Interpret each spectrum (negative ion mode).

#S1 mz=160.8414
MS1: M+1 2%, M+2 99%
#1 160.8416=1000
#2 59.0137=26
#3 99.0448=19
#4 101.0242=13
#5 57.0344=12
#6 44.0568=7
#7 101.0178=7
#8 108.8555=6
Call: Unknown. Retention time: 504 s. CE 35.

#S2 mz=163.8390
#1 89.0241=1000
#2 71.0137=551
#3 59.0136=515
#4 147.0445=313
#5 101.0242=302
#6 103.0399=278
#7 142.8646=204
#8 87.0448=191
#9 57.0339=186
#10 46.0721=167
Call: Not annotated. The spectrum may be mixed. Retention time: 560 s. CE 35.

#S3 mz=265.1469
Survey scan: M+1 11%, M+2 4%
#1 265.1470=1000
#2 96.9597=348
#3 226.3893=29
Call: [M-H]- of C12H26O4S; a weak lead is Dodecyl sulfate, CCCCCCCCCCCCOS(=O)(=O)O or something close to it. A better scan would help confirm this. Estimated probability 0.62. Retention time: 627 s. CE 35.
Structure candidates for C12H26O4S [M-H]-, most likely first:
- 62% Dodecyl sulfate, CCCCCCCCCCCCOS(=O)(=O)O
- 38% not listed

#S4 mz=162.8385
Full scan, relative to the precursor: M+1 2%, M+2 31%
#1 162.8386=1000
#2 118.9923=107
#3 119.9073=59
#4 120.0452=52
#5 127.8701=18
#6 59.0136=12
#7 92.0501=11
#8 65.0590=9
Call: No confident match or formula. Retention time: 664 s. CE 35.

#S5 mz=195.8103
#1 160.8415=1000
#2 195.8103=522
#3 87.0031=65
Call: Likely inorganic or metal-containing ion. Estimated probability 0.80. Retention time: 697 s. CE 35.

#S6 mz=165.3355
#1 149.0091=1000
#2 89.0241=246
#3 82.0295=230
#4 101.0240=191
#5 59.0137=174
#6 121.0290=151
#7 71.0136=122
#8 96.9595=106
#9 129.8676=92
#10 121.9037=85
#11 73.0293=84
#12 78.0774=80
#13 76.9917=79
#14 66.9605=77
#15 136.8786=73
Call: Not annotated. Retention time: 781 s. CE 35.

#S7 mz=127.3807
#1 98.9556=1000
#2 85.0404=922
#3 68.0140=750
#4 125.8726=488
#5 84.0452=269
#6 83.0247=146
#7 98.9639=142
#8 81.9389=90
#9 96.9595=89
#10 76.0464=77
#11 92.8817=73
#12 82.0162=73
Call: Not annotated. Retention time: 786 s. CE 35.

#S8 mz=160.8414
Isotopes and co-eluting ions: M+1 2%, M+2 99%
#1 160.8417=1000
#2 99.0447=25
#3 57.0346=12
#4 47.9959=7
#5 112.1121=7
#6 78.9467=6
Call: No confident match or formula. Retention time: 791 s. CE 35.

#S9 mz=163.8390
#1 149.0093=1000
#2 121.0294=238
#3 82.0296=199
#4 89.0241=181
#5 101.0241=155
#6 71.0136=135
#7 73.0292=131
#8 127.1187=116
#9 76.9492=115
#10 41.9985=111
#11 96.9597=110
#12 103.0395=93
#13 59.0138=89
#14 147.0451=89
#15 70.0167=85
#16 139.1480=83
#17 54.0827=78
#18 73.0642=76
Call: No annotation. Retention time: 798 s. CE 35.

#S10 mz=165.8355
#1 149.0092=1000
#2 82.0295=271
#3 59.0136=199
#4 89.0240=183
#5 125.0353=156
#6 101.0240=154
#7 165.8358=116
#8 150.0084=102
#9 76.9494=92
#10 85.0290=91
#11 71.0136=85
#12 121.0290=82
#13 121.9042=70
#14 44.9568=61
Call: Unassigned. The spectrum may be mixed. Retention time: 806 s. CE 35.

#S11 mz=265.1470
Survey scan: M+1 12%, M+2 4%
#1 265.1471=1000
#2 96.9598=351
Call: Dodecyl sulfate, CCCCCCCCCCCCOS(=O)(=O)O or a close isomer (C12H26O4S, [M-H]-). Estimated probability 0.91. Retention time: 817 s. CE 35.
Structure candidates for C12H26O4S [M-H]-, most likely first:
- 91% Dodecyl sulfate, CCCCCCCCCCCCOS(=O)(=O)O
- 9% not listed

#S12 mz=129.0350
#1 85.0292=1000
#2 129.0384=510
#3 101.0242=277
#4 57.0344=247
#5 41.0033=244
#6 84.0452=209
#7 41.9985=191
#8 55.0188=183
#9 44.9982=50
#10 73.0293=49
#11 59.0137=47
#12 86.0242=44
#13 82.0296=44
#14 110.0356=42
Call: Not annotated. Retention time: 921 s. CE 35.

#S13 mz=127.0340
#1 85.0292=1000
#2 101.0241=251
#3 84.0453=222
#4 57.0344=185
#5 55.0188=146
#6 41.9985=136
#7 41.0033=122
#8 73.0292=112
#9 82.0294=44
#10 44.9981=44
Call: Best ion formula, uncertain: C4H4N3O2-. The selected precursor is its M+1 isotope peak. The spectrum may be mixed. Retention time: 940 s. CE 35.

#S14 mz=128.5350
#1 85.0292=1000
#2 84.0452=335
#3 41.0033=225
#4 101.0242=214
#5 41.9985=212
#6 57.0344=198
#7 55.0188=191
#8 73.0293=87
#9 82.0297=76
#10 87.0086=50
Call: Not annotated. Retention time: 953 s. CE 35.

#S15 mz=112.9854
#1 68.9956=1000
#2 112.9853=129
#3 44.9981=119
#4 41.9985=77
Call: [M-H]- of C2HF3O2; a weak lead is Trifluoroacetic acid, O=C(O)C(F)(F)F or something close to it. Likely class: Carboxylic acids and derivatives. Estimated probability 0.52. Retention time: 958 s. CE 35.
Structure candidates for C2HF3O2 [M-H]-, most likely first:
- 49% Trifluoroacetic acid, O=C(O)C(F)(F)F
- 51% not listed

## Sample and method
Mass spectrometer: Thermo Orbitrap Exploris 480
Study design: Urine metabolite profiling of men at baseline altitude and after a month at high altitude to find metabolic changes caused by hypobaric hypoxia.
Run type: pooled QC
Sample: chromatography: Reversed phase; ACQUITY UPLC HSS C18 (100 x 2.1mm,1.8um); material: Urine; sample source: Solvent Mixture
Study: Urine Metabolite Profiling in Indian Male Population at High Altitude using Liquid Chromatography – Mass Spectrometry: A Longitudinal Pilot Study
